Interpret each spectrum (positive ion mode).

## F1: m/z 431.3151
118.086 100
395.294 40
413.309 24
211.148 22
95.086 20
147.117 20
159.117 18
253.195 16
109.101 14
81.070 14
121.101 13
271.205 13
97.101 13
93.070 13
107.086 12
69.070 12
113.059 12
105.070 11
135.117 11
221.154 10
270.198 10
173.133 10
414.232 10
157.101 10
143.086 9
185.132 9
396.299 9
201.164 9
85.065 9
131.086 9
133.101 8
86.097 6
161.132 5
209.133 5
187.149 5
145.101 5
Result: Likely formula C27H42O4 ([M+H]+, ion C27H43O4+). Elutes at 4.1 min.

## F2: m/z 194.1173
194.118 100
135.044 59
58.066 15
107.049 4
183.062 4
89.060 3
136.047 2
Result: [M]+ of C11H16NO2; best candidate, uncertain: (4-carboxyphenyl)methyl-trimethylazanium, C[N+](C)(C)Cc1ccc(C(=O)O)cc1. Elutes at 4.1 min.
Structure candidates for C11H16NO2 [M]+, most likely first: (4-carboxyphenyl)methyl-trimethylazanium, C[N+](C)(C)Cc1ccc(C(=O)O)cc1, p=57% | (3-carboxyphenyl)methyl-trimethylazanium, C[N+](C)(C)Cc1cccc(C(=O)O)c1, p=6% | something else, p=37%

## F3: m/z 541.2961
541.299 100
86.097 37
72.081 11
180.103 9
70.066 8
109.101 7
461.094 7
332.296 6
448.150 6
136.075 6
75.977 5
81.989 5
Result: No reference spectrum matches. Formula: undetermined. Fragments with one fitting formula: 109.101 C8H13+, 86.097 C5H12N+, 72.081 C4H10N+, 70.066 C4H8N+. Often a marker: 86.097 (leucine or isoleucine immonium), 70.066 (proline immonium); isomers are possible. Elutes at 4.0 min.

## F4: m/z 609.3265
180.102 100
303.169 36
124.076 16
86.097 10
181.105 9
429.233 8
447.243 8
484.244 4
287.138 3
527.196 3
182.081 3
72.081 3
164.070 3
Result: Tentative composition C33H45N4O7+. Elutes at 4.2 min.

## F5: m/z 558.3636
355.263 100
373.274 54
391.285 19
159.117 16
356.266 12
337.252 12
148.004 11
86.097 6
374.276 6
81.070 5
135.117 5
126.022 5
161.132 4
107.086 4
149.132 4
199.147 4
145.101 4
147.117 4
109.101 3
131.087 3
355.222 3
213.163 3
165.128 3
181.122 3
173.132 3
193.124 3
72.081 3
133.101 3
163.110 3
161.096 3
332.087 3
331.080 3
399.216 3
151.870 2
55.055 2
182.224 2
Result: Fragment formulas: 391.285 C24H39O4+, 159.117 C12H15+, 135.117 C10H15+, 81.070 C6H9+. Likely formula C29H48O9 ([M+NH4]+, ion C29H52NO9+). Some main peaks are unassigned, so the spectrum may be mixed. Elutes at 4.3 min.

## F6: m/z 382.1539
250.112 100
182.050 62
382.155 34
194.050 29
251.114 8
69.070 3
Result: Likely CSc1nc(NCC=C(C)C)c2ncn(C3OC(CO)C(O)C3O)c2n1 (C16H23N5O4S, [M+H]+). Likely class: Purine nucleosides. Elutes at 4.2 min.
Structure candidates for C16H23N5O4S [M+H]+, most likely first: CSc1nc(NCC=C(C)C)c2ncn(C3OC(CO)C(O)C3O)c2n1, p=75% | something else, p=25%

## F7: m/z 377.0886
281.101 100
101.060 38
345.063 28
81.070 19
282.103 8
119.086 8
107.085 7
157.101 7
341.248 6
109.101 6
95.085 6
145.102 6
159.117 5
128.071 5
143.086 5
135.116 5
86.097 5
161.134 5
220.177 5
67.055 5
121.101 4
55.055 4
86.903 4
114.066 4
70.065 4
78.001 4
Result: Likely formula C14H18N4O5S ([M+Na]+, ion C14H18N4NaO5S+). This ion alone may not settle the call. Elutes at 4.1 min.

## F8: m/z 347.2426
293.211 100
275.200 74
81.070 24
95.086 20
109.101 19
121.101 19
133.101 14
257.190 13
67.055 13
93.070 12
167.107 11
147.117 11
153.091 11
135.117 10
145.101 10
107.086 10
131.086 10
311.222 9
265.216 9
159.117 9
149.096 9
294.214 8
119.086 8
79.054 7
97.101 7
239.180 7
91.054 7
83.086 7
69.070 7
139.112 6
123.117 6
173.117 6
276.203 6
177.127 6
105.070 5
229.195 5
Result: Likely formula C18H34O6 ([M+H]+, ion C18H35O6+). Likely class: Fatty Acyls. Elutes at 4.3 min.
Structure candidates for C18H34O6 [M+H]+, most likely first: Phloionic acid, O=C(O)CCCCCCCC(O)C(O)CCCCCCCC(=O)O, p=30% | something else, p=70%

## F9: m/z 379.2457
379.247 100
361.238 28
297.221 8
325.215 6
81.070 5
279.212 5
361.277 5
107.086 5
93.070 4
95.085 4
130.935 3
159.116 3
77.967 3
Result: Tentative composition C20H36NaO5+. Elutes at 4.2 min.

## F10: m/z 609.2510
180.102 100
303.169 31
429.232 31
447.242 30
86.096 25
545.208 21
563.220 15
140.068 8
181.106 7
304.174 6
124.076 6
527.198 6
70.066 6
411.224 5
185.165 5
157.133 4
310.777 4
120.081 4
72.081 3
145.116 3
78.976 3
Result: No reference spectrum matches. Formula: undetermined. Fragments with one fitting formula: 124.076 C7H10NO+, 86.096 C5H12N+, 70.066 C4H8N+. Often a marker: 86.096 (leucine or isoleucine immonium); isomers are possible. Elutes at 4.2 min.

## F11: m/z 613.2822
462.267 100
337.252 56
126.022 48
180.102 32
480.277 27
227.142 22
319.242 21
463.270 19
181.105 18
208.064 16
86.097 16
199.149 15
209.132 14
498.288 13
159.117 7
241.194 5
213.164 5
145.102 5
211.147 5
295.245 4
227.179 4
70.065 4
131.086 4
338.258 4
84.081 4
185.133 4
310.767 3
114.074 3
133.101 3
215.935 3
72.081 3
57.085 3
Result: Fragment formulas: 227.142 C16H19O+, 181.105 C11H17S+, 180.102 C10H14NO2+, 126.022 C2H8NO3S+. The ion is C26H49N2O10S2+. Elutes at 4.3 min.

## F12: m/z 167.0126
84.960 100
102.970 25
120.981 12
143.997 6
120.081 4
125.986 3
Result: Likely inorganic or metal-containing ion. Elutes at 4.3 min.

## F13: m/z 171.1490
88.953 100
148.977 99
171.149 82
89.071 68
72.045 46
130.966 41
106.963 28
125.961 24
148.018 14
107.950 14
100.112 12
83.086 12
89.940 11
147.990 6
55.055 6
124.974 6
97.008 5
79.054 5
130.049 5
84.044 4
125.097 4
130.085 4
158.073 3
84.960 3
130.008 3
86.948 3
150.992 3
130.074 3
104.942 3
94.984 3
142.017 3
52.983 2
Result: Peaks explained: 100.112 C6H14N+, 89.071 C3H9N2O+, 83.086 C6H11+, 79.054 C6H7+, 72.045 C3H6NO+, 55.055 C4H7+. Likely formula C9H18N2O ([M+H]+, ion C9H19N2O+). Some main peaks are unassigned, so the spectrum may be mixed. Elutes at 4.2 min.

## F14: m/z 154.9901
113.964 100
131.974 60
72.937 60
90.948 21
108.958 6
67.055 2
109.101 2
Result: Likely inorganic or metal-containing ion. Elutes at 4.3 min.

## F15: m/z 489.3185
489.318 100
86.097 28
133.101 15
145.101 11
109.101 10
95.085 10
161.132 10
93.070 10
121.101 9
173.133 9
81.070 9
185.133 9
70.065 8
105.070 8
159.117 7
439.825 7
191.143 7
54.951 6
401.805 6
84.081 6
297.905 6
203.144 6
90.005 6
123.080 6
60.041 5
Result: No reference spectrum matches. Formula: undetermined. Fragments with one fitting formula: 161.132 C12H17+, 145.101 C11H13+, 133.101 C10H13+, 121.101 C9H13+, 109.101 C8H13+, 95.085 C7H11+, 93.070 C7H9+, 86.097 C5H12N+. Often a marker: 86.097 (leucine or isoleucine immonium); isomers are possible. Elutes at 4.1 min.

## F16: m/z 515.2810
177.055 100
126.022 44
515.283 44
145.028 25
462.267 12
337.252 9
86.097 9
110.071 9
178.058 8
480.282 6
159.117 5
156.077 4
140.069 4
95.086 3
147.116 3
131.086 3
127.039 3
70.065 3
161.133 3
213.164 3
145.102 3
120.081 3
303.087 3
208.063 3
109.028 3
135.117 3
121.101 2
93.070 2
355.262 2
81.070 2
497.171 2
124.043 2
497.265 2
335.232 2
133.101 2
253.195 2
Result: Tentative composition C24H44NaO10+. This ion alone may not settle the call. Elutes at 4.1 min.
